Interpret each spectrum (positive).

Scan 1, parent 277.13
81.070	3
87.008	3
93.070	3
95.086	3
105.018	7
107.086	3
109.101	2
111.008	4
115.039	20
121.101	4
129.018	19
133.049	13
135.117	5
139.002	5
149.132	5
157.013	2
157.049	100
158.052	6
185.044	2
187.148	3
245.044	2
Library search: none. No formula scored well. Low-mass fragments fit 115.039 C5H7O3+, 105.018 C3H5O4+. Eluted at 2483 s.

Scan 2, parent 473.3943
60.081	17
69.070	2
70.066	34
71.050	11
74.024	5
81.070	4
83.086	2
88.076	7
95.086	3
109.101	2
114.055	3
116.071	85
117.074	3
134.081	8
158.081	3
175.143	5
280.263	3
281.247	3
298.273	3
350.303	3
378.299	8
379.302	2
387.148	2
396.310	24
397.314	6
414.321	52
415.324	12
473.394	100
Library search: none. No formula scored well. Low-mass fragments fit 134.081 C5H12NO3+, 116.071 C5H10NO2+. Eluted at 2484 s.

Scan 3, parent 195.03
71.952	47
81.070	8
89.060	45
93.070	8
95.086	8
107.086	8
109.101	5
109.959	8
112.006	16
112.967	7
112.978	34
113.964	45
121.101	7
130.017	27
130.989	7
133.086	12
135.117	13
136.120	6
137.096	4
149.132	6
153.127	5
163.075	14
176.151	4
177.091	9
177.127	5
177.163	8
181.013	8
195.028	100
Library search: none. No formula scored well. Eluted at 2484 s.

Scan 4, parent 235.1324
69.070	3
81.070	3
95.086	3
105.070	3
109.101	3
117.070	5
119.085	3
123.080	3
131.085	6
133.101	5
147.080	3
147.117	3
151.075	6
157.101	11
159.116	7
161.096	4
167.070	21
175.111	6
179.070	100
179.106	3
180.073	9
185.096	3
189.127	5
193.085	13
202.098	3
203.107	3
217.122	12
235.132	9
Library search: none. No formula scored well. Low-mass fragments fit 159.116 C12H15+, 157.101 C12H13+, 151.075 C9H11O2+, 133.101 C10H13+, 131.085 C10H11+. Eluted at 2485 s.

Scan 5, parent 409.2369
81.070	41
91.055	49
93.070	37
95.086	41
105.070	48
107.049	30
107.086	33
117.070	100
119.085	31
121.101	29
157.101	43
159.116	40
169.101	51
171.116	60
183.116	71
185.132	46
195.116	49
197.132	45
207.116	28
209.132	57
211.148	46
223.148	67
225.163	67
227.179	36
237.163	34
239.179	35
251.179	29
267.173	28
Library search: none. No formula scored well. Low-mass fragments fit 171.116 C13H15+, 169.101 C13H13+, 157.101 C12H13+, 117.070 C9H9+, 105.070 C8H9+. Eluted at 2485 s.

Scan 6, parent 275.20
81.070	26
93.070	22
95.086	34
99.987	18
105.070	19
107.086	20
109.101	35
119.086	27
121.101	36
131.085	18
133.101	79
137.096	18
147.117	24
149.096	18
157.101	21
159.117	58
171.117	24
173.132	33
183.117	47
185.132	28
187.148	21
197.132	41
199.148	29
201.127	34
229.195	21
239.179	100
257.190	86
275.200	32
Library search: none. No formula scored well. Low-mass fragments fit 173.132 C13H17+, 159.117 C12H15+, 133.101 C10H13+, 119.086 C9H11+, 109.101 C8H13+. Eluted at 2485 s.

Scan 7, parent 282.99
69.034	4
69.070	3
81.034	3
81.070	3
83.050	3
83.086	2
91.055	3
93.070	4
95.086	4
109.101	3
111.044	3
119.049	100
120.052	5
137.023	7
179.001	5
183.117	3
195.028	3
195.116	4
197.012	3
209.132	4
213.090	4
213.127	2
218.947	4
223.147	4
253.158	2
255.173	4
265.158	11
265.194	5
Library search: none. No formula scored well. Eluted at 2486 s.

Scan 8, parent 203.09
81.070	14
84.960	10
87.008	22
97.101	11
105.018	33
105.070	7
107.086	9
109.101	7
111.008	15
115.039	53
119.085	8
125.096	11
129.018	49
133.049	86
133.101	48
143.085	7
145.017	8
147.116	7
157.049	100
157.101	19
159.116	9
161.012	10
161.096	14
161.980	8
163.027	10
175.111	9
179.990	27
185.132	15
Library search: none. No formula scored well. Low-mass fragments fit 157.049 C7H9O4+, 133.101 C10H13+, 133.049 C5H9O4+, 129.018 C5H5O4+, 115.039 C5H7O3+. Eluted at 2486 s.

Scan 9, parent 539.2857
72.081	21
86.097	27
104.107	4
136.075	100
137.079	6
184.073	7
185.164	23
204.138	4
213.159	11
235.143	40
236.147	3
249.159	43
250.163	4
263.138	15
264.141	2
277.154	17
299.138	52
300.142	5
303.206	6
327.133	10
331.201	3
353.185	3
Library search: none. No formula scored well. Low-mass fragments fit 136.075 C8H10NO+. Eluted at 2487 s.

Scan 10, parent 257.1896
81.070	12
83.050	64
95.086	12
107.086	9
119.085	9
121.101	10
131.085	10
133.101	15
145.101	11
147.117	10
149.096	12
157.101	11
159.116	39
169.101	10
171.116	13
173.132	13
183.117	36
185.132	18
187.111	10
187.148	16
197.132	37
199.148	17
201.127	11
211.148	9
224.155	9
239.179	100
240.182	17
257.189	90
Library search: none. No formula scored well. Low-mass fragments fit 173.132 C13H17+, 171.116 C13H15+, 159.116 C12H15+, 149.096 C10H13O+, 133.101 C10H13+. Eluted at 2488 s.

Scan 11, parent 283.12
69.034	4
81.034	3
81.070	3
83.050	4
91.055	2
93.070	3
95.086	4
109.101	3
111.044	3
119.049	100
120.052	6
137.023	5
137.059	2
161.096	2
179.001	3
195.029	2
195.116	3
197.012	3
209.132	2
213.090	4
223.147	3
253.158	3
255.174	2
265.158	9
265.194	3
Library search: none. No formula scored well. Eluted at 2488 s.

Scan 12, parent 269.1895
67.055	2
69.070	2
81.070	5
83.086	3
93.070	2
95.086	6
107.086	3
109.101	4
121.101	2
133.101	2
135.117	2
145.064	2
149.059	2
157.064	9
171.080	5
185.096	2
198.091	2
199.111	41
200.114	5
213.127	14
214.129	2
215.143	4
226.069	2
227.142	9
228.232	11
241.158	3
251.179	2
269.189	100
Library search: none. No formula scored well. Low-mass fragments fit 135.117 C10H15+, 109.101 C8H13+, 107.086 C8H11+, 95.086 C7H11+, 93.070 C7H9+. Eluted at 2488 s.

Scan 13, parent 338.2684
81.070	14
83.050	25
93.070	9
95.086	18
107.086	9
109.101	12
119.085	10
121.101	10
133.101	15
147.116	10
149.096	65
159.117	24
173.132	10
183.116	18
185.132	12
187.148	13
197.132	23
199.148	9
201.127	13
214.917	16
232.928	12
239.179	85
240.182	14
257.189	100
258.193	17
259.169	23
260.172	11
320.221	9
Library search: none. No formula scored well. Low-mass fragments fit 149.096 C10H13O+, 147.116 C11H15+, 133.101 C10H13+, 109.101 C8H13+, 95.086 C7H11+. Eluted at 2489 s.

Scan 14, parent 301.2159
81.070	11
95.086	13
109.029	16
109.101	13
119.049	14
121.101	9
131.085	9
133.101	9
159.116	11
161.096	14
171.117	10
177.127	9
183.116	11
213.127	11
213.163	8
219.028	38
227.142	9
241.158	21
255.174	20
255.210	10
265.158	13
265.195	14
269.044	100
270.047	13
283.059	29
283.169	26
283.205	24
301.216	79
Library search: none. No formula scored well. Low-mass fragments fit 171.117 C13H15+, 159.116 C12H15+, 109.101 C8H13+, 109.029 C6H5O2+, 95.086 C7H11+. Eluted at 2489 s.

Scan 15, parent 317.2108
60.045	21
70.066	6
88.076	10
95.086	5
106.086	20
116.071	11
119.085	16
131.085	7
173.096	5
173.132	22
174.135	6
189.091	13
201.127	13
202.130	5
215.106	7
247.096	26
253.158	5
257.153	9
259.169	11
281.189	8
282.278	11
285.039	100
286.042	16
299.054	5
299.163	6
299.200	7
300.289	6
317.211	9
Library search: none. No formula scored well. Low-mass fragments fit 173.132 C13H17+, 119.085 C9H11+, 116.071 C5H10NO2+, 106.086 C4H12NO2+, 88.076 C4H10NO+. Eluted at 2489 s.

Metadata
Source: Aspergillus wentii
Mass spectrometer: Q Exactive
Dataset: FAC-MS A terreus
Tags: FAC-MS
Accession: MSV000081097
